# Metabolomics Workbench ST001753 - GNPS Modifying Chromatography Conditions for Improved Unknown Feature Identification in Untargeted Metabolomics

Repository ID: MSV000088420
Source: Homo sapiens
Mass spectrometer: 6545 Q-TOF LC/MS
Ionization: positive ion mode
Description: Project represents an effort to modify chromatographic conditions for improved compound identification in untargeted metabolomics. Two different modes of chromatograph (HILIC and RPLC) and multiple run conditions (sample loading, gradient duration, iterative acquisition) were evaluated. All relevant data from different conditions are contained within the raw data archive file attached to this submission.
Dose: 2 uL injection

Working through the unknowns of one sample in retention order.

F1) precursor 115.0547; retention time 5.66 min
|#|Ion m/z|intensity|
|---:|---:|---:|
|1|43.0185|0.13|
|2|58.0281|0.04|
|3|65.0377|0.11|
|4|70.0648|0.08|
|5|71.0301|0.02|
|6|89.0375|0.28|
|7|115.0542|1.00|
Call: Unknown.

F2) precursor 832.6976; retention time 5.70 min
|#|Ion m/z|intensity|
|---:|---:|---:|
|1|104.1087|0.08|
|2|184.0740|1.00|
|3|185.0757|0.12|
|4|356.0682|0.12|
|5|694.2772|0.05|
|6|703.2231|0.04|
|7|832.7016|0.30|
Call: A weak lead: SM 42:1;O3, C47H95N2O7P, [M+H]+. The selected precursor is its M+1 isotope peak.

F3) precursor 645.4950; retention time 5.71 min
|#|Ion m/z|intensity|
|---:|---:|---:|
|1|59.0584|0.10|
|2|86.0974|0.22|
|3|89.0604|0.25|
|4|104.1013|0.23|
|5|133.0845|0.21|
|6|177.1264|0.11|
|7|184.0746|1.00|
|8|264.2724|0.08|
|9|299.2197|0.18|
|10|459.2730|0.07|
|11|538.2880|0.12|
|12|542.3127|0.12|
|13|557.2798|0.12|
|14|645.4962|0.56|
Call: Probably SM 30:2;O2, C35H69N2O6P, as [M+H]+.
Annotated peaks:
86.0974 C5H12N+
177.1264 C12H17O+
184.0746 C12H10NO+
645.4962 C35H70N2O6P+ precursor

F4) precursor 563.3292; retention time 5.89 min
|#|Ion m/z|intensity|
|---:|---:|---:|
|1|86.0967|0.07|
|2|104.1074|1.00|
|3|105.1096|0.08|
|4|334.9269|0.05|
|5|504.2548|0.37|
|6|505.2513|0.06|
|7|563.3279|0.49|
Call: Formula candidates: C28H48N2NaO8+, score 0.10. Losses from the precursor: C3H9N to 504.2548. Small ions: 104.1074 C5H14NO+, 86.0967 C5H12N+. Often a marker: 104.1074 (choline); isomers are possible.

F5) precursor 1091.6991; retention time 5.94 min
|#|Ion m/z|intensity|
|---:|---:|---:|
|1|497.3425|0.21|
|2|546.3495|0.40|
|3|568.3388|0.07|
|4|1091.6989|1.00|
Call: Tentative composition C56H105N2O14P2+. Another ion of the same compound would help confirm this.

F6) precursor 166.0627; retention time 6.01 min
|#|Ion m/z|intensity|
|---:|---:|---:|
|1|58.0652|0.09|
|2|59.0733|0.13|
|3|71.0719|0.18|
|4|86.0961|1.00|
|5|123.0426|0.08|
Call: Tentative composition C5H13NO3P+. Another ion of the same compound would help confirm this.
Annotated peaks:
58.0652 C3H8N+
86.0961 C5H12N+ (HPO3 lost)

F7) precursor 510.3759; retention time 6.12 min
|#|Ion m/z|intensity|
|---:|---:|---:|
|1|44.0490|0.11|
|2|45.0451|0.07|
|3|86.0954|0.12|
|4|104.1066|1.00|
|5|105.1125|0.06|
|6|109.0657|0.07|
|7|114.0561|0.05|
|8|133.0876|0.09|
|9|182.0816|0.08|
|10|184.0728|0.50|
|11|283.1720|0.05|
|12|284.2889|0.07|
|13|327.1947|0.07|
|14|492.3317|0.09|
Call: Small ions: 109.0657 C7H9O+, 104.1066 C5H14NO+, 86.0954 C5H12N+, 44.0490 C2H6N+. Often a marker: 104.1066 (choline); isomers are possible.

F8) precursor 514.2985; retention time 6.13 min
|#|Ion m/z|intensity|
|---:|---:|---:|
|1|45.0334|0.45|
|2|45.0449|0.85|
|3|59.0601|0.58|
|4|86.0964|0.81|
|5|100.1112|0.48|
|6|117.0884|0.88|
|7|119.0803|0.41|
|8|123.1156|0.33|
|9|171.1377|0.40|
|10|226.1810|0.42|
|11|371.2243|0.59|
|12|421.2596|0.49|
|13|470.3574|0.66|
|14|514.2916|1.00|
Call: Small ions: 119.0803 C4H11N2O2+, 100.1112 C6H14N+, 86.0964 C5H12N+, 59.0601 C2H7N2+, 45.0334 C2H5O+. Often a marker: 86.0964 (leucine or isoleucine immonium); isomers are possible.

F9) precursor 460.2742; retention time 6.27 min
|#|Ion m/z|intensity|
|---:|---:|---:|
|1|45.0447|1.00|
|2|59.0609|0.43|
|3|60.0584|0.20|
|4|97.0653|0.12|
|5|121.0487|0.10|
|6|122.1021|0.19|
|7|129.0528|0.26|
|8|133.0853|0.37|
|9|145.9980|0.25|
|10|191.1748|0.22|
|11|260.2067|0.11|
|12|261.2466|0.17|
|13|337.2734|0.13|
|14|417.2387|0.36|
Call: Small ions: 97.0653 C6H9O+, 59.0609 C2H7N2+.

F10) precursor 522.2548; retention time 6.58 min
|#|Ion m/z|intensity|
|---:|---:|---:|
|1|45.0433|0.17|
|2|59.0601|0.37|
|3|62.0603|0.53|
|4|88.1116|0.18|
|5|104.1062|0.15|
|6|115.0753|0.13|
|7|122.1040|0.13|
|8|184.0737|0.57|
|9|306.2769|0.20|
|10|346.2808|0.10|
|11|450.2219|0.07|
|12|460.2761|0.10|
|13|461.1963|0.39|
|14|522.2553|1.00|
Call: Small ions: 104.1062 C5H14NO+, 88.1116 C5H14N+, 62.0603 C2H8NO+, 59.0601 C2H7N2+. Often a marker: 104.1062 (choline); isomers are possible.

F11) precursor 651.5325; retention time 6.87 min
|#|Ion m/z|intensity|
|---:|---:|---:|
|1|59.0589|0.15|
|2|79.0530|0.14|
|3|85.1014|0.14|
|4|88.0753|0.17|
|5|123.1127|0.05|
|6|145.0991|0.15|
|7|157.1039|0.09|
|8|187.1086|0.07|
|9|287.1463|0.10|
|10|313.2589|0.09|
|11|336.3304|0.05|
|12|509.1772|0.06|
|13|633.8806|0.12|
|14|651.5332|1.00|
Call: Small ions: 88.0753 C4H10NO+, 85.1014 C6H13+.

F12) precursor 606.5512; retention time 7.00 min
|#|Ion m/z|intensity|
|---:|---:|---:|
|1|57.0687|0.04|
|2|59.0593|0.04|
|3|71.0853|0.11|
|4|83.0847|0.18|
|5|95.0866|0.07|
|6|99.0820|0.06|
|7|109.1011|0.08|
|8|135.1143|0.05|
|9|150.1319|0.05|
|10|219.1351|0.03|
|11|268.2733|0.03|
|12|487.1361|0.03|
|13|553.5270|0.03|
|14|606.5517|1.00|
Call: Small ions: 109.1011 C8H13+, 83.0847 C6H11+, 71.0853 C5H11+, 59.0593 C2H7N2+, 57.0687 C4H9+.

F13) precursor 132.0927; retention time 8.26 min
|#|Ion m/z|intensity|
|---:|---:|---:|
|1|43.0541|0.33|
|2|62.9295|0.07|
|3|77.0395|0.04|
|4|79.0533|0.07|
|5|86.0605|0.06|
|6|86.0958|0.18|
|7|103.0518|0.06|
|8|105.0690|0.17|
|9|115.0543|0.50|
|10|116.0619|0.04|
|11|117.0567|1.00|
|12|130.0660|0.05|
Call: No annotation.

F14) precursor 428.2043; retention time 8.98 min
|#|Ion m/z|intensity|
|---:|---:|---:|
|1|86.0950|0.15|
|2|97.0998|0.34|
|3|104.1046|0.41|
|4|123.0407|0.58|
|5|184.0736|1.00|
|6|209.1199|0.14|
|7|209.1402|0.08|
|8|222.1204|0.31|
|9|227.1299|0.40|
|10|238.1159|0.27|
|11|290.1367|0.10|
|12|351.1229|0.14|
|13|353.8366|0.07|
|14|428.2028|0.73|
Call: Tentative composition C17H35NO9P+. This scan alone may not settle the call.

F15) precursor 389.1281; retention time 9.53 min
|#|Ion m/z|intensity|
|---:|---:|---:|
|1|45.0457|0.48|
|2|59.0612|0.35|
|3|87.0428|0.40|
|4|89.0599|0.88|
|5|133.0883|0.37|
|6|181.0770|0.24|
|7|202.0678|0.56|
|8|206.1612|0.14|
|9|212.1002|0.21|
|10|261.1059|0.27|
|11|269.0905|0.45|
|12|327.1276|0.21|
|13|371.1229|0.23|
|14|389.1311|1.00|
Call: Small ions: 89.0599 C4H9O2+, 87.0428 C4H7O2+, 59.0612 C2H7N2+. Often a marker: 89.0599 (polyethylene glycol unit); isomers are possible.
